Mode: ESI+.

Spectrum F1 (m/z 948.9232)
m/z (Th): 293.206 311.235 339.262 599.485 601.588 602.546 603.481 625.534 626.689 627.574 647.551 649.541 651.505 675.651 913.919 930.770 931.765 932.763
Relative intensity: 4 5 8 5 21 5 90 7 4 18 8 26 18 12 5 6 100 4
Ion formula probably C61H122NO5+. Much of the strong signal is not assigned to this ion. Eluted at 74.2 min.

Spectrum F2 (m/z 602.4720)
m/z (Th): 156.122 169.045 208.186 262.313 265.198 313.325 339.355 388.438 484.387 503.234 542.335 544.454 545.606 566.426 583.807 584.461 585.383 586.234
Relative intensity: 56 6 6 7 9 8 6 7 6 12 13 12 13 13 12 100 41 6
Ion formula probably C37H64NO5+. Eluted at 74.5 min.

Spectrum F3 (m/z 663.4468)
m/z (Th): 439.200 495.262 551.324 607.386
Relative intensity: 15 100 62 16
annotation: [C26H32O4P+] [C30H40O4P+] [C34H48O4P+] [C38H56O4P+ (loss of C4H8)]
[M+H]+ of C42H63O4P; probably Tris(2,4-di-tert-butylphenyl)phosphate, CC(C)(C)c1ccc(OP(=O)(Oc2ccc(C(C)(C)C)cc2C(C)(C)C)Oc2ccc(C(C)(C)C)cc2C(C)(C)C)c(C(C)(C)C)c1 or a near isomer. Likely class: Organic phosphoric acids and derivatives. Eluted at 75.0 min.
Chance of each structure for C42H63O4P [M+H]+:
Tris(2,4-di-tert-butylphenyl)phosphate, CC(C)(C)c1ccc(OP(=O)(Oc2ccc(C(C)(C)C)cc2C(C)(C)C)Oc2ccc(C(C)(C)C)cc2C(C)(C)C)c(C(C)(C)C)c1 (0.40)
tris(3,5-ditert-butylphenyl) phosphate, CC(C)(C)c1cc(OP(=O)(Oc2cc(C(C)(C)C)cc(C(C)(C)C)c2)Oc2cc(C(C)(C)C)cc(C(C)(C)C)c2)cc(C(C)(C)C)c1 (0.04)
not listed (0.56)

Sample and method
Organism or sample type: Mus musculus
Sample: method: LC-MS/MS lipidomics, HSS T3 column, Velos Orbitrap, positive mode; material: lung; strain: C57BL/6J
Title: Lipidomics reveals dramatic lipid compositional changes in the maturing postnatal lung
